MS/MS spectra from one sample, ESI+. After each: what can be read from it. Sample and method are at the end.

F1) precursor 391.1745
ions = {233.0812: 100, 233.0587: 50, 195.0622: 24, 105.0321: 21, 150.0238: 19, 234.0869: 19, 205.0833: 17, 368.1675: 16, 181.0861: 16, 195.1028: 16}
Tentative composition C21H27O7+. Some main peaks are unassigned, so the spectrum may be mixed. It comes off at 1.6 min.

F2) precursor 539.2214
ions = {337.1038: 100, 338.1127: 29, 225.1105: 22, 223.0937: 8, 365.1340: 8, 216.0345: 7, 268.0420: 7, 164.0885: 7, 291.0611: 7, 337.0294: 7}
Tentative composition C28H36NaO9+. A better scan would help confirm this. Confidence 0.76. It comes off at 1.8 min.
Peak assignments: 223.0937: C10H16NaO4+ | 291.0611: C16H12NaO4+ | 337.0294: C16H10NaO7+ | 365.1340: C20H22NaO5+

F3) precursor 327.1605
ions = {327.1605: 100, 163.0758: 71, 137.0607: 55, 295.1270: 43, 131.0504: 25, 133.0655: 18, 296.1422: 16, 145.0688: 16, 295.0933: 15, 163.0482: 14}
C20H23O4+; most likely C20H22O4 as [M+H]+. No structure assigned. It comes off at 3.0 min.

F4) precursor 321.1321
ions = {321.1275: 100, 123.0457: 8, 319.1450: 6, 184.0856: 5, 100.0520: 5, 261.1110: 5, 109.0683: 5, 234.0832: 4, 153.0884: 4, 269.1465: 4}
Precursor loses C2H4O2 to 261.1110. It comes off at 3.6 min.

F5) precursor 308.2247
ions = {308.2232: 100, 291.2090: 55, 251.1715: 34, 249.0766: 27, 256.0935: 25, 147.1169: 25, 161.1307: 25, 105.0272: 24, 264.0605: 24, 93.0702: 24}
Tentative composition C18H30NO3+. A better scan would help confirm this. Some main peaks are unassigned, so the spectrum may be mixed. It comes off at 3.8 min.

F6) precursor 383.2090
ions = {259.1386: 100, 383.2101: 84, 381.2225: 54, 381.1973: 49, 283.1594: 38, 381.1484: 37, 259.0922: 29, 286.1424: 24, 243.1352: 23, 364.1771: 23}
Not annotated. It comes off at 3.9 min.

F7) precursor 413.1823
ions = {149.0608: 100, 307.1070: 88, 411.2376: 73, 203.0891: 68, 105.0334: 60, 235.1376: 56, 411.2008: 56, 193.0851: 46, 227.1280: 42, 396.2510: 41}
Not annotated. It comes off at 4.2 min.

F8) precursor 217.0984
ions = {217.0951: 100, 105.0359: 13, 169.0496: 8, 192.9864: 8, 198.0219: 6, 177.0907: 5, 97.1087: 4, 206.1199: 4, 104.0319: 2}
Tentative composition C8H19NaO3P+. Another ion of the same compound would help confirm this. It comes off at 4.5 min.

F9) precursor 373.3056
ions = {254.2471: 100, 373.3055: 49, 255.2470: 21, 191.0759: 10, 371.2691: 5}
[M+H]+ of C20H40N2O4; a weak lead is CCCCCCCCCCCCCC(=O)NCCN(CCO)CC(=O)O or something close to it. Likely class: Carboxylic acids and derivatives. Confidence 0.68. It comes off at 5.1 min.
Peak assignments: 254.2471: C16H32NO+ | 373.3055: C20H41N2O4+ precursor
Chance of each structure for C20H40N2O4 [M+H]+: 0.68 CCCCCCCCCCCCCC(=O)NCCN(CCO)CC(=O)O | 0.32 other

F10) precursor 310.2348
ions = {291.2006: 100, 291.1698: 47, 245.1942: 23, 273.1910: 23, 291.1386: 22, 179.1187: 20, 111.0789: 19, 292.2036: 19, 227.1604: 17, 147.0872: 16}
Tentative composition C18H32NO3+. A better scan would help confirm this. Some main peaks are unassigned, so the spectrum may be mixed. It comes off at 5.2 min.

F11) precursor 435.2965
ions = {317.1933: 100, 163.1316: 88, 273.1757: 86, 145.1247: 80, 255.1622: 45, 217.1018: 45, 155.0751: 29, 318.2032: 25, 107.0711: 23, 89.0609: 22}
[M+H]+ of C22H42O8; a weak lead is Bis[2-(2-butoxyethoxy)ethyl] hexandioate, CCCCOCCOCCOC(=O)CCCCC(=O)OCCOCCOCCCC or something close to it. Some main peaks are unassigned, so the spectrum may be mixed. It comes off at 6.0 min.

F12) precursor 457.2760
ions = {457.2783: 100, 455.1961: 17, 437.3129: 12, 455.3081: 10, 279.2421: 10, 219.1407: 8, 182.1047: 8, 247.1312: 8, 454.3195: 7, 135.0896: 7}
Tentative composition C22H42NaO8+. Another ion of the same compound would help confirm this. It comes off at 6.0 min.

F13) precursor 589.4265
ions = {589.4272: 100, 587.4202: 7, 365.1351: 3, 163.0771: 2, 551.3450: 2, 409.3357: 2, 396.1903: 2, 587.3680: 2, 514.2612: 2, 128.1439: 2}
Small ions: 128.1439 C8H18N+. It comes off at 6.9 min.

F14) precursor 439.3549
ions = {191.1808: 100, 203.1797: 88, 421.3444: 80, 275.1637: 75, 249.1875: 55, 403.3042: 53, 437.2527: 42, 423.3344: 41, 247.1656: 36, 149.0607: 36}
Precursor loses H2O to 421.3444. Candidate ion formulas, none certain: C25H47N2O4+, score 0.20. It comes off at 7.2 min.

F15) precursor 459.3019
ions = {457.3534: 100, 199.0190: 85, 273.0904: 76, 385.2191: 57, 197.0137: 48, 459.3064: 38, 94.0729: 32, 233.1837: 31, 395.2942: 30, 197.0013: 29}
Unknown. It comes off at 7.5 min.

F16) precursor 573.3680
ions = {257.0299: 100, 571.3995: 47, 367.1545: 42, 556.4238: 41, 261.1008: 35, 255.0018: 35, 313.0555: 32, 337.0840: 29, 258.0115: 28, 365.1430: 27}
Tentative composition C30H53O10+. A better scan would help confirm this. Some main peaks are unassigned, so the spectrum may be mixed. It comes off at 8.0 min.

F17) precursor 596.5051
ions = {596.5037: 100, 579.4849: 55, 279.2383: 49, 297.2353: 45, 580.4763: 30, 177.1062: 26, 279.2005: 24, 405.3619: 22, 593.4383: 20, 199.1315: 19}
Precursor loses NH3 to 579.4849. It comes off at 8.5 min.

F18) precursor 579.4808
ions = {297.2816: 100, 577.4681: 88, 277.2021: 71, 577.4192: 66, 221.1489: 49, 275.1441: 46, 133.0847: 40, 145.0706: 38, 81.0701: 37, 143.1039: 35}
No confident match or formula. It comes off at 8.5 min.

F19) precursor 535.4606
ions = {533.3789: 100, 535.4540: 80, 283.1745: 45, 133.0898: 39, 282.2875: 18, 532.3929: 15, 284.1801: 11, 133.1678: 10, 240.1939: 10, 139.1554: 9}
Tentative composition C30H63O7+. A better scan would help confirm this. It comes off at 8.5 min.

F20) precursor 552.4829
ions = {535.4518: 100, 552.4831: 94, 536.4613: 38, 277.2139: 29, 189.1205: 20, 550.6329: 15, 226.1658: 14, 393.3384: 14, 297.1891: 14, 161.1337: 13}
Tentative composition C30H66NO7+. Another ion of the same compound would help confirm this. Confidence 0.61. It comes off at 8.5 min.
Peak assignments: 161.1337: C12H17+ | 277.2139: C18H29O2+ | 297.1891: C13H29O7+ | 535.4518: C30H63O7+ (loss of NH3) | 552.4831: C30H66NO7+ precursor

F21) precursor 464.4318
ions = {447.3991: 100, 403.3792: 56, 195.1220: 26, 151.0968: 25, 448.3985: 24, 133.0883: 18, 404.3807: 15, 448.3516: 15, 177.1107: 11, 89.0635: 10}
Tentative composition C26H58NO5+. A better scan would help confirm this. It comes off at 8.6 min.

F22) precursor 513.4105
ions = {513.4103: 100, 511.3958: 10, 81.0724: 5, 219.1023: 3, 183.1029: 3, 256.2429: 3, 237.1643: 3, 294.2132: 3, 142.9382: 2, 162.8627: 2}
Tentative composition C28H58NaO6+. Another ion of the same compound would help confirm this. It comes off at 8.6 min.

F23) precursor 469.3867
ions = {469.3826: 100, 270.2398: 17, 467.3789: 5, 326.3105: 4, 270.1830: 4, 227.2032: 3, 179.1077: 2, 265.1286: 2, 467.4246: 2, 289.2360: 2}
Tentative composition C26H54NaO5+. Another ion of the same compound would help confirm this. It comes off at 8.6 min.

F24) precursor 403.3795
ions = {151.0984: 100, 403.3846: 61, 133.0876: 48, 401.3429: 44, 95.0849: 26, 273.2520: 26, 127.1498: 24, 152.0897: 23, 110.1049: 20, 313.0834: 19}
Small ions: 127.1498 C9H19+. It comes off at 8.6 min.

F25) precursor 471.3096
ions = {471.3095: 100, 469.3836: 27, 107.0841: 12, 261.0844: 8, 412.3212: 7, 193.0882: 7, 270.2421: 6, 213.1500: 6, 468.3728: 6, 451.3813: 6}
No annotation. It comes off at 8.7 min.

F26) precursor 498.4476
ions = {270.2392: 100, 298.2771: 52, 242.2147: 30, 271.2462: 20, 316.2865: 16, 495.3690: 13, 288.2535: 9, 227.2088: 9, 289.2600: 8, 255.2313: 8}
Tentative composition C30H60NO4+. Some main peaks are unassigned, so the spectrum may be mixed. It comes off at 9.0 min.

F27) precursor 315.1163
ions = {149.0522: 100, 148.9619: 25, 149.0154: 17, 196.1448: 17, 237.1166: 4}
Tentative composition C16H20NaO5+. A better scan would help confirm this. Some main peaks are unassigned, so the spectrum may be mixed. It comes off at 9.4 min.

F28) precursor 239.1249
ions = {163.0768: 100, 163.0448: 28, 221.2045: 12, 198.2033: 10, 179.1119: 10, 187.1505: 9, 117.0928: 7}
C13H19O4+; most likely C13H18O4 as [M+H]+. No structure assigned. A better scan would help confirm this. Confidence 0.80. It comes off at 9.6 min.
Peak assignments: 117.0928: C6H13O2+ | 163.0768: C10H11O2+ (loss of C3H8O2)
Chance of each structure for C13H18O4 [M+H]+: 0.12 3-(3-hydroxypropoxy)propyl benzoate, O=C(OCCCOCCCO)c1ccccc1 | 0.06 1-(2-hydroxypropoxy)propan-2-yl benzoate, CC(O)COCC(C)OC(=O)c1ccccc1 | 0.05 1-(1-hydroxypropan-2-yloxy)propan-2-yl benzoate, CC(CO)OCC(C)OC(=O)c1ccccc1 | 0.04 2-(2-hydroxypropoxy)propyl benzoate, CC(O)COC(C)COC(=O)c1ccccc1 | 0.73 other

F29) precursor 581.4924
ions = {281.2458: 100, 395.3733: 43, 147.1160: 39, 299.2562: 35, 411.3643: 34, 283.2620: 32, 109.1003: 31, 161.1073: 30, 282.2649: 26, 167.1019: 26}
No confident match or formula. It comes off at 9.6 min.

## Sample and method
Sample origin: Homo sapiens
Acquired on: maXis
This injection: treatment: decomposition of donor body outdoors; material: skin swab; method: reverse phase C18, positive ESI, maXis II; clinical group: deceased; extract: 80% methanol
Dataset: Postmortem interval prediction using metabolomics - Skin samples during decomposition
